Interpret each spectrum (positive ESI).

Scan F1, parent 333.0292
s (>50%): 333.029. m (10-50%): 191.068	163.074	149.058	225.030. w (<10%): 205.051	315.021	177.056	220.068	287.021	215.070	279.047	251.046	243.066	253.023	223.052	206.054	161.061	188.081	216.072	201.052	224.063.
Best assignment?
Composition C14H15Cl2O5+; not identified further. A better scan would help confirm this. Elutes at 19.2 min.

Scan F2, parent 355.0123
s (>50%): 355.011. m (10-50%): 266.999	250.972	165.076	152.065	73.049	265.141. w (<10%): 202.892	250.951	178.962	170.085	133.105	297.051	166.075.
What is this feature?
[M+Na]+ of C14H14Cl2O5; a weak lead is COc1cc(OC)c2c(=O)oc(CC(O)C(Cl)Cl)cc2c1 or something close to it. This ion alone may not settle the call. Estimated probability 0.69. Elutes at 19.2 min.
Assigned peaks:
165.076 C6H13O5+
250.951 C8H5Cl2O5+
250.972 C9H5ClNaO5+
266.999 C13H9Cl2O2+ (loss of CH5NaO3)
355.011 precursor

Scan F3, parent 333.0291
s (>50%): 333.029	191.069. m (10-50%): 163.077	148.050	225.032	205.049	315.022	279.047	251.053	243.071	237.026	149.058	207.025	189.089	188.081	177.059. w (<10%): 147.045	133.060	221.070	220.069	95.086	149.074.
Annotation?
Composition C14H15Cl2O5+; not identified further. A better scan would help confirm this. Elutes at 19.3 min.

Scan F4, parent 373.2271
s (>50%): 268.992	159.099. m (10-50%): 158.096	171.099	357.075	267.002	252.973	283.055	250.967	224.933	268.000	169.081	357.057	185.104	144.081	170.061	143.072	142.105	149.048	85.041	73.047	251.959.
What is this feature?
Low-mass fragments fit 158.096 C11H12N+, 144.081 C10H10N+. Elutes at 19.3 min.

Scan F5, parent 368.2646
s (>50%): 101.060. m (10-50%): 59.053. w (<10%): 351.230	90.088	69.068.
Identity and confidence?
Ion formula probably C17H38NO7+. The call may need more than this one scan. Estimated probability 0.64. Elutes at 19.3 min.
Assigned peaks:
101.060 C5H9O2+

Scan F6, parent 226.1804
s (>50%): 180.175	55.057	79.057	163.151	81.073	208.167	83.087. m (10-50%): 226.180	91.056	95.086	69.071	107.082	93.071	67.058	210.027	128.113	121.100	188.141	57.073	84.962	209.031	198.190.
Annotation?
Composition C13H24NO2+; not identified further. Some main peaks are unassigned, so the spectrum may be mixed. Elutes at 19.5 min.

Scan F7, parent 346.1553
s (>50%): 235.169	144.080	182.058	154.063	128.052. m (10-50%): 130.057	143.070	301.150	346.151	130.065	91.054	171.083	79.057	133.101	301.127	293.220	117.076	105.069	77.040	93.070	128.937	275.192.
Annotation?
Ion formula probably C21H20N3O2+. Some main peaks are unassigned, so the spectrum may be mixed. Elutes at 19.5 min.

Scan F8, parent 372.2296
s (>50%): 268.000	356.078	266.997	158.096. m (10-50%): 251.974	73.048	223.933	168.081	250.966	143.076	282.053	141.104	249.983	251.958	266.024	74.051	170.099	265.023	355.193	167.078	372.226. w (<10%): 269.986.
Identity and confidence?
Ion formula probably C21H30N3O3+. Some main peaks are unassigned, so the spectrum may be mixed. Elutes at 19.5 min.

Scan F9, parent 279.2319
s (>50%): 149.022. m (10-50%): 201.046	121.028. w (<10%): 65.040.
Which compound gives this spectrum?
Ion formula probably C18H31O2+. The call may need more than this one scan. Some main peaks are unassigned, so the spectrum may be mixed. Elutes at 19.7 min.

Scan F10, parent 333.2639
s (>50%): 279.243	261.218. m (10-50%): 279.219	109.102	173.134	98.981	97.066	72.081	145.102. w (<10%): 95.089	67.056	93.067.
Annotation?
Ion formula probably C18H37O5+. This ion alone may not settle the call. Some main peaks are unassigned, so the spectrum may be mixed. Elutes at 19.7 min.

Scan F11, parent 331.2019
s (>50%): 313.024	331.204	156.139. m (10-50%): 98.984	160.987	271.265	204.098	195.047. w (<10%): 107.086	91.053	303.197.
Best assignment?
Low-mass fragments fit 156.139 C9H18NO+, 107.086 C8H11+. Elutes at 19.8 min.

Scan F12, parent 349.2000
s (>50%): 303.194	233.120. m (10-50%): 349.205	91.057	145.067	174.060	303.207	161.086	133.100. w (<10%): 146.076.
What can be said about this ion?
Composition C20H29O5+; not identified further. A better scan would help confirm this. Some main peaks are unassigned, so the spectrum may be mixed. Elutes at 19.9 min.

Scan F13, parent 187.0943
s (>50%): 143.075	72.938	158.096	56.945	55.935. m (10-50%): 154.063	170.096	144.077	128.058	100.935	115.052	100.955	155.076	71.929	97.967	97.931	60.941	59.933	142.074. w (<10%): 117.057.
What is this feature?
Mass differences fit CH3NO to 142.074. Elutes at 20.1 min.

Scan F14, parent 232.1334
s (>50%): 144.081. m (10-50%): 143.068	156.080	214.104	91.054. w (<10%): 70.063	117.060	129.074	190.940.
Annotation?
C14H18NO2+; most likely C14H17NO2 as [M+H]+. No structure assigned. Estimated probability 0.81. Elutes at 20.1 min.
Assigned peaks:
91.054 C7H7+
144.081 C10H10N+ (loss of C4H8O2)

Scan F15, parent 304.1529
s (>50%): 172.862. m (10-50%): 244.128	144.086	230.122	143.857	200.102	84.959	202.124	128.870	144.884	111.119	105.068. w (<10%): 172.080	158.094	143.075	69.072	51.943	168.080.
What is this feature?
Ion formula probably C17H22NO4+. A better scan would help confirm this. Some main peaks are unassigned, so the spectrum may be mixed. Elutes at 20.1 min.

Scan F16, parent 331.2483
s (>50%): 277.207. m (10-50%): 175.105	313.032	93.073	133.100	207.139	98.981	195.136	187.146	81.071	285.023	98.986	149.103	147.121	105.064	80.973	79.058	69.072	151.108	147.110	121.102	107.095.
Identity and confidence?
Ion formula probably C18H35O5+. A better scan would help confirm this. Some main peaks are unassigned, so the spectrum may be mixed. Elutes at 20.2 min.

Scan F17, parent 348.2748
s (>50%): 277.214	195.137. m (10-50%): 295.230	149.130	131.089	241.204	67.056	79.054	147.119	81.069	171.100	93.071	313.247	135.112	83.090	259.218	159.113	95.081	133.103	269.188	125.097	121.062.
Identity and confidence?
Composition C18H38NO5+; not identified further. Some main peaks are unassigned, so the spectrum may be mixed. Elutes at 20.2 min.

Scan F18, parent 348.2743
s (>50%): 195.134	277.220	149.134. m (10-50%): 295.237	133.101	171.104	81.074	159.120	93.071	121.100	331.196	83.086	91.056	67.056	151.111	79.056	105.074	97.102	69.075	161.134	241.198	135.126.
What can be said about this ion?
Ion formula probably C18H38NO5+. Elutes at 20.2 min.

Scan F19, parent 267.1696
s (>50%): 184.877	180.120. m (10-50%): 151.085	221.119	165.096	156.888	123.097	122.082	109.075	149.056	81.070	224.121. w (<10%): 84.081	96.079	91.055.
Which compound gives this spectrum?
Low-mass fragments fit 122.082 C4H12NO3+, 91.055 C7H7+, 84.081 C5H10N+, 81.070 C6H9+. Elutes at 20.2 min.

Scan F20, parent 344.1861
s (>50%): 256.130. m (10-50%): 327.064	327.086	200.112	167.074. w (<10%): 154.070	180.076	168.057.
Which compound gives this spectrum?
Ion formula probably C20H26NO4+. Some main peaks are unassigned, so the spectrum may be mixed. Elutes at 20.3 min.

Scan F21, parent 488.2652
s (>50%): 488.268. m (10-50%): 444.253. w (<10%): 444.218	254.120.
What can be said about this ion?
Ion formula probably C28H34N5O3+. Estimated probability 0.60. Elutes at 20.3 min.
Assigned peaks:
444.218 C26H28N4O3+•
444.253 C27H32N4O2+•
488.268 precursor

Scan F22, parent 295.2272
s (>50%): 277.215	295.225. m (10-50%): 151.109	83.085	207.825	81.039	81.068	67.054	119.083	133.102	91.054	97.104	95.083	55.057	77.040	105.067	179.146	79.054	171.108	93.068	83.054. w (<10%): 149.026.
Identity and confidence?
Composition C18H31O3+; not identified further. Elutes at 20.3 min.

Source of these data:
Source given for the study: vinegar
Instrument: Agilent 5977B,  TripleTOF5600
Material: commercial vinegar
Title: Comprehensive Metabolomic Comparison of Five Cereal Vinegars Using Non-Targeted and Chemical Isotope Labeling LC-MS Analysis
